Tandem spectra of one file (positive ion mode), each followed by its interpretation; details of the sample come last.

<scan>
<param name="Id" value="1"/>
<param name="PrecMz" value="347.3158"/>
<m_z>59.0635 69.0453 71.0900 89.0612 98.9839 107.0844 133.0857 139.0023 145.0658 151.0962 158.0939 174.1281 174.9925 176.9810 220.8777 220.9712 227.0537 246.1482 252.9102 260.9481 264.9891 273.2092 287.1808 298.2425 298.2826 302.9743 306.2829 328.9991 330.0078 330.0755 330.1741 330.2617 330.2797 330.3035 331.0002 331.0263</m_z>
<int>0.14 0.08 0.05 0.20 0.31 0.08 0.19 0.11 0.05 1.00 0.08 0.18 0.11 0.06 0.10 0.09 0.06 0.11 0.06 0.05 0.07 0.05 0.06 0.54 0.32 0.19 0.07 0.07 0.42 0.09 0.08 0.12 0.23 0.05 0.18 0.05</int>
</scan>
Best ion formula, uncertain: C20H43O4+. tR 167 s.

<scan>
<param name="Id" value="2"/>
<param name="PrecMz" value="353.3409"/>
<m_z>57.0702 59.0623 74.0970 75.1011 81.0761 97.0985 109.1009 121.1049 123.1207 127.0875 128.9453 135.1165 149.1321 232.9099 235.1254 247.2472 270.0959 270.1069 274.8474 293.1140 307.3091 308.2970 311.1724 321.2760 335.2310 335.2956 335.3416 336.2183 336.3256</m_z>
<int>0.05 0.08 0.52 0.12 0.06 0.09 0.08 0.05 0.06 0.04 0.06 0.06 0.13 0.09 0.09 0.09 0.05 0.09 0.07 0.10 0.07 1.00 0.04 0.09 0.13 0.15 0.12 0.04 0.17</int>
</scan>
Small ions: 149.1321 C11H17+, 135.1165 C10H15+, 109.1009 C8H13+, 74.0970 C4H12N+, 57.0702 C4H9+. Formula: undetermined. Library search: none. tR 172 s.

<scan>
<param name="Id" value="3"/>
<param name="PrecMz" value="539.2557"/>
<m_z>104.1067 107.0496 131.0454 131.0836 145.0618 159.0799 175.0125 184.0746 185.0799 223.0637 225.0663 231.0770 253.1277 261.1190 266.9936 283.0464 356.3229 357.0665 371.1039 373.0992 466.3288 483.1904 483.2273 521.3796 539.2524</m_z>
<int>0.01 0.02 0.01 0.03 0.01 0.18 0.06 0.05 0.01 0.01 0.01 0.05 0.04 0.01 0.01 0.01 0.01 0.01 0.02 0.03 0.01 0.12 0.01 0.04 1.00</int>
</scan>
Losses from the precursor: C4H8 to 483.1904. Small ions: 107.0496 C7H7O+, 104.1067 C5H14NO+. Formula: undetermined. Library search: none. tR 177 s.

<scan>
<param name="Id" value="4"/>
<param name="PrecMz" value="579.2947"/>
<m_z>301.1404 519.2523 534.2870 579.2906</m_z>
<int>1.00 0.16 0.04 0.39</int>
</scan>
Ion formula C32H44NaO8+; adduct and structure open. This scan alone may not settle the call. Estimated probability 0.92. tR 177 s.
Peaks:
- 579.2906 C32H44NaO8+ precursor
- 301.1404 C16H22NaO4+

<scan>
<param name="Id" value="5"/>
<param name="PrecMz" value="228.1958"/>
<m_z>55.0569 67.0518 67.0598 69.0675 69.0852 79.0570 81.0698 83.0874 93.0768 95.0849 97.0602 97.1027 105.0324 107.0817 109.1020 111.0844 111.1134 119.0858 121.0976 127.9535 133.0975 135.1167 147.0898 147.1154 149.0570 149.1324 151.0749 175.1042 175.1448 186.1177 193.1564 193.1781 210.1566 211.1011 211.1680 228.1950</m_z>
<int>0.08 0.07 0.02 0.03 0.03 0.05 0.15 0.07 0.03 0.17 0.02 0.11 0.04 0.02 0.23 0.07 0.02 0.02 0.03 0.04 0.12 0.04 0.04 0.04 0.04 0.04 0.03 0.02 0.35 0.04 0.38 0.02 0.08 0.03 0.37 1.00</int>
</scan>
Ion formula C13H26NO2+; adduct and structure open. This scan alone may not settle the call. tR 186 s.

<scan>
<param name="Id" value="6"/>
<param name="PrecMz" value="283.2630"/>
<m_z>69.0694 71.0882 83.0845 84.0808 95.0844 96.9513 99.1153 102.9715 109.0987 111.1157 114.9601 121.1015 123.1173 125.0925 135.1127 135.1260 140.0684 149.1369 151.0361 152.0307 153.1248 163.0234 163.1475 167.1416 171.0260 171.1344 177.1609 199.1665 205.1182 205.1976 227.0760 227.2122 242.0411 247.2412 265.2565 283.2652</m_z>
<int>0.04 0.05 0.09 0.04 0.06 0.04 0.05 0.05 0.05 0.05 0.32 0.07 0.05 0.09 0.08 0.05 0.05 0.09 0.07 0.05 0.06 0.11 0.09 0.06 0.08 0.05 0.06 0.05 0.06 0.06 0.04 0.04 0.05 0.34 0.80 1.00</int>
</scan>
Losses from the precursor: 2 H2O to 247.2412. Small ions: 123.1173 C9H15+, 111.1157 C8H15+, 83.0845 C6H11+, 69.0694 C5H9+. Formula: undetermined. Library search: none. tR 186 s.

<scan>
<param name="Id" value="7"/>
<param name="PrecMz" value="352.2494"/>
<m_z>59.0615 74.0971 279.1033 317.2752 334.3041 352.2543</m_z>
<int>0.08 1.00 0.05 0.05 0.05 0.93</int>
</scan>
Ion formula C20H34NO4+; adduct and structure open. This scan alone may not settle the call. Estimated probability 0.95. tR 189 s.
Peaks:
- 74.0971 C4H12N+

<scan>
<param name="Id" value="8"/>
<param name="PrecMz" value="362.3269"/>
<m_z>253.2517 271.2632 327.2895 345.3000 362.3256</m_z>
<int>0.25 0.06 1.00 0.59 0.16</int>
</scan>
Probably MG 17:0, C20H40O4, as [M+NH4]+. Estimated probability 0.83. tR 189 s.
Peaks:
- 362.3256 C20H44NO4+ precursor
- 345.3000 C20H41O4+ (loss of NH3)
- 327.2895 C20H39O3+ (loss of H2O + NH3)
- 271.2632 C17H35O2+ (loss of C3H9NO2)
- 253.2517 C17H33O+ (loss of C3H11NO3)

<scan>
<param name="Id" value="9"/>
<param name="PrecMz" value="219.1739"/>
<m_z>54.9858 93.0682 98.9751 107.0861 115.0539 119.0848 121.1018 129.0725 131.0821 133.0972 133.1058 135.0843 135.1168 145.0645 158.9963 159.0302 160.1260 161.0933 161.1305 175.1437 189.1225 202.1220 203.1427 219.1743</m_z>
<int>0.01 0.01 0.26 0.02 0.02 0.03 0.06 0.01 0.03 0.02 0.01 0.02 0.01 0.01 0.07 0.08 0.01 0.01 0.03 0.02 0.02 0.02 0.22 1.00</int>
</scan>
Ion formula C15H23O+; adduct and structure open. This scan alone may not settle the call. tR 191 s.

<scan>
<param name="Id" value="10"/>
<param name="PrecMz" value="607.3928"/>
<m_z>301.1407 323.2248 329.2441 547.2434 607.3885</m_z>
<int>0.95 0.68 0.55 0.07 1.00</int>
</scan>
Formula candidates: C31H56N2NaO8+ (86% of fragment height). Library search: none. tR 192 s.

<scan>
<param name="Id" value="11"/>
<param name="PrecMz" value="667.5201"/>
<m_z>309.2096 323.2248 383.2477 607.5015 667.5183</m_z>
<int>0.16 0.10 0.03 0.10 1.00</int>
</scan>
Formula candidates: C36H77O6P2+ (100% of fragment height). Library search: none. tR 193 s.

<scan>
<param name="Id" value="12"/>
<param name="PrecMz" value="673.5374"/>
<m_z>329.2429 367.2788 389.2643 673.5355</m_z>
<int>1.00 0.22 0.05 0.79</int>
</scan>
Formula candidates: C37H73N2O8+ (93% of fragment height). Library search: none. tR 193 s.

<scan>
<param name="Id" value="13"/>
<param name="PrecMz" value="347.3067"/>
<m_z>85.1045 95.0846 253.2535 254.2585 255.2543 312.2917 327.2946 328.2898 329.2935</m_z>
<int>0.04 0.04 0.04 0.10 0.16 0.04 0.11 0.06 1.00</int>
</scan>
Formula candidates: C22H39N2O+ (48% of fragment height). If right, neutral C22H38N2O, [M+H]+. Assuming C22H39N2O+: main product ions: 329.2935 C22H37N2+, 253.2535 C17H33O+, 95.0846 C7H11+. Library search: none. tR 194 s.

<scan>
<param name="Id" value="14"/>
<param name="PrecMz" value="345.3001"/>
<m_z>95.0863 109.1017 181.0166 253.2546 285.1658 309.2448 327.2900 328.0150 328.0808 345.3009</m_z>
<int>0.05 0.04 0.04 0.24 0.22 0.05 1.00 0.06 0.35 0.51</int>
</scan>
Tentatively the lipid MG 17:0 (C20H40O4, [M+H]+). This scan alone may not settle the call. Estimated probability 0.58. tR 199 s.
Peaks:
- 345.3009 C20H41O4+ precursor
- 327.2900 C20H39O3+ (loss of H2O)
- 109.1017 C8H13+
- 95.0863 C7H11+

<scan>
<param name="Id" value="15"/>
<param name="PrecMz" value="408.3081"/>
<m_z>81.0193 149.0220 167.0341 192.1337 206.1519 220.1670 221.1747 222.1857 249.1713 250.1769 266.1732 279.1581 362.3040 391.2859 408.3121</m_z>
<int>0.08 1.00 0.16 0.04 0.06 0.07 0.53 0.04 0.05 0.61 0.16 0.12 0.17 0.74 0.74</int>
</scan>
Ion C24H42NO4+, likely [M+NH4]+ of C24H38O4; structure open. Class: Benzene and substituted derivatives. Estimated probability 0.85. tR 199 s.
Peaks:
- 408.3121 C24H42NO4+ precursor
- 391.2859 C24H39O4+ (loss of NH3)
- 362.3040 C23H40NO2+ (loss of CH2O2)
- 279.1581 C16H23O4+ (loss of C8H19N)
- 266.1732 C15H24NO3+ (loss of C9H18O)
- 222.1857 C14H24NO+ (loss of C10H18O3)
- 221.1747 C11H25O4+ (loss of C13H17N)
- 167.0341 C8H7O4+
Ranked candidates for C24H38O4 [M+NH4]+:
- Bis(2-ethylhexyl) terephthalate, CCCCC(CC)COC(=O)c1ccc(C(=O)OCC(CC)CCCC)cc1 0.30
- bis(2-ethylhexyl) benzene-1,3-dicarboxylate, CCCCC(CC)COC(=O)c1cccc(C(=O)OCC(CC)CCCC)c1 0.09
- dioctyl benzene-1,4-dicarboxylate, CCCCCCCCOC(=O)c1ccc(C(=O)OCCCCCCCC)cc1 0.06
- bis(6-methylheptyl) benzene-1,3-dicarboxylate, CC(C)CCCCCOC(=O)c1cccc(C(=O)OCCCCCC(C)C)c1 0.04
- dioctyl benzene-1,3-dicarboxylate, CCCCCCCCOC(=O)c1cccc(C(=O)OCCCCCCCC)c1 0.04
- not listed 0.47

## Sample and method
Sample: run type: pooled QC
Data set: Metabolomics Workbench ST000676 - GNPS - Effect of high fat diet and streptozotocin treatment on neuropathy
